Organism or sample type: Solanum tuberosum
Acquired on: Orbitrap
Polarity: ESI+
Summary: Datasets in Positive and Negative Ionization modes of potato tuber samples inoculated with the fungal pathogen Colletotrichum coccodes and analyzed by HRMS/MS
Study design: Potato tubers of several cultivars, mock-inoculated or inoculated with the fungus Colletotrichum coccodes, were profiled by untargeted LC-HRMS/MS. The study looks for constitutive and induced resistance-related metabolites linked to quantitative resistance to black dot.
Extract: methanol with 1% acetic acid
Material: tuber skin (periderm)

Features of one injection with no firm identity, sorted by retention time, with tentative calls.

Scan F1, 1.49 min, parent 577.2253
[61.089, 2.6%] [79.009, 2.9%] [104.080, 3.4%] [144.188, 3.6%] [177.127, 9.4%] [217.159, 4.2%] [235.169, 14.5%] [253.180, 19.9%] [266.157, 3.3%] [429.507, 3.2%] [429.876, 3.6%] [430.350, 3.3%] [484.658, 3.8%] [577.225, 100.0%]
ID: Likely formula C27H38O12 ([M+Na]+, ion C27H38NaO12+). This ion alone may not settle the call.
Peaks:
- 177.127 C12H17O+
- 217.159 C15H21O+
- 235.169 C15H23O2+
- 253.180 C15H25O3+
- 577.225 C27H38NaO12+ precursor

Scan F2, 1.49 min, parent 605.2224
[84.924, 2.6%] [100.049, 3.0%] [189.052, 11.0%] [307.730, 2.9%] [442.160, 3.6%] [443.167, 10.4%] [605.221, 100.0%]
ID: Likely formula C28H38O13 ([M+Na]+, ion C28H38NaO13+).
Peaks:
- 189.052 C9H10NaO3+
- 442.160 C22H27NaO8+•
- 443.167 C22H28NaO8+
- 605.221 C28H38NaO13+ precursor
Candidates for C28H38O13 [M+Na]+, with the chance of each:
- 5,5'-Dimethoxylariciresinol 4-O-glucoside, COc1cc(CC2COC(c3cc(OC)c(OC4OC(CO)C(O)C(O)C4O)c(OC)c3)C2CO)cc(OC)c1O: 18%
- Tortoside B (Manglieside E), COc1cc(C2OCC(Cc3cc(OC)c(OC4OC(CO)C(O)C(O)C4O)c(OC)c3)C2CO)cc(OC)c1O: 8%
- other: 74%

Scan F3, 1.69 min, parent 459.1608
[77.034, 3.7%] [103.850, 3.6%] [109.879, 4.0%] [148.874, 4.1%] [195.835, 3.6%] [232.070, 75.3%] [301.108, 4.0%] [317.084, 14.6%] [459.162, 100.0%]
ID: Ranked ion formulas (unconfirmed): C19H27N2O11+, score 0.34. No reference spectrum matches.

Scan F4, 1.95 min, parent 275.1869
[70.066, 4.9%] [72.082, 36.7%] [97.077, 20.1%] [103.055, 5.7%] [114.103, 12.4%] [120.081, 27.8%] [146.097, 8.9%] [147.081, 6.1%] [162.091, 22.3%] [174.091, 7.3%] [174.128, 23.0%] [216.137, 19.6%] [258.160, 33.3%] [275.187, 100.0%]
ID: Tentative composition C15H23N4O+. This spectrum alone may not be enough to confirm it.
Peaks:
- 70.066 C4H8N+
- 72.082 C4H10N+
- 97.077 C5H9N2+
- 103.055 C8H7+
- 114.103 C5H12N3+
- 120.081 C8H10N+
- 146.097 C10H12N+
- 147.081 C10H11O+
- 162.091 C10H12NO+
- 174.091 C11H12NO+
- 174.128 C12H16N+
- 216.137 C12H16N4+•
- 258.160 C15H20N3O+ (loss of NH3)
- 275.187 C15H23N4O+ precursor
Candidates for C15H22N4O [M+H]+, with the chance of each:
- CNC(=N)NCCCCNC(=O)C=Cc1ccccc1 (in silico): 12%
- other: 88%

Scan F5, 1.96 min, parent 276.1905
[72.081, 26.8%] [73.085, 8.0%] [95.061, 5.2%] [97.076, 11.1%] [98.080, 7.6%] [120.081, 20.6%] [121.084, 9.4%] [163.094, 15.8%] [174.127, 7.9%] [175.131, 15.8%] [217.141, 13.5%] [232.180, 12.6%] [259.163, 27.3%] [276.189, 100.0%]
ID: Low-mass fragments fit 97.076 C5H9N2+, 72.081 C4H10N+. No confident formula. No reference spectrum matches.

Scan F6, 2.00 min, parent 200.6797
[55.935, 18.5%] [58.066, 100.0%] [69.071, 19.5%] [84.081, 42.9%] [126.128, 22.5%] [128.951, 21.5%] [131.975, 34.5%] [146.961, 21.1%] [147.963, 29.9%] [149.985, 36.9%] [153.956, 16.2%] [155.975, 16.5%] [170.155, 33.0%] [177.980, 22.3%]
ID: Reads as inorganic or metal-containing ion.

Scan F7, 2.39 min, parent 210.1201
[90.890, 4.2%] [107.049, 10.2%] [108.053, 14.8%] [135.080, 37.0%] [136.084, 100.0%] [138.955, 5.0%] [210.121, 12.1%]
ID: Ion formula C12H17O3+; adduct and structure open. The selected precursor is its M+1 isotope peak.

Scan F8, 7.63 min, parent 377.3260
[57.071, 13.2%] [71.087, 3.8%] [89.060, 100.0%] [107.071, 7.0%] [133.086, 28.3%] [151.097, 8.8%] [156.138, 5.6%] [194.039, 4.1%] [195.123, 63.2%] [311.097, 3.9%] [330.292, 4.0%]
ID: [M+H]+ of C21H44O5; a weak lead is 2-[2-[2-(2-tridecoxyethoxy)ethoxy]ethoxy]ethanol, CCCCCCCCCCCCCOCCOCCOCCOCCO or something close to it.
Peaks:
- 57.071 C4H9+
- 107.071 C4H11O3+
- 151.097 C6H15O4+
- 195.123 C8H19O5+
Candidates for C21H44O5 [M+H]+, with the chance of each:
- 2-[2-[2-(2-tridecoxyethoxy)ethoxy]ethoxy]ethanol, CCCCCCCCCCCCCOCCOCCOCCOCCO: 56%
- other: 44%

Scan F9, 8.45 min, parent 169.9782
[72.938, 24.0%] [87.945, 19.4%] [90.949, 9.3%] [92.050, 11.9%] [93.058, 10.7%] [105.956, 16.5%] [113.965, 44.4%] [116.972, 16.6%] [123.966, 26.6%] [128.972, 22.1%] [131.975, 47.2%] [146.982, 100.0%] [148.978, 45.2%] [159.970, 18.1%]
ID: Reads as inorganic or metal-containing ion.
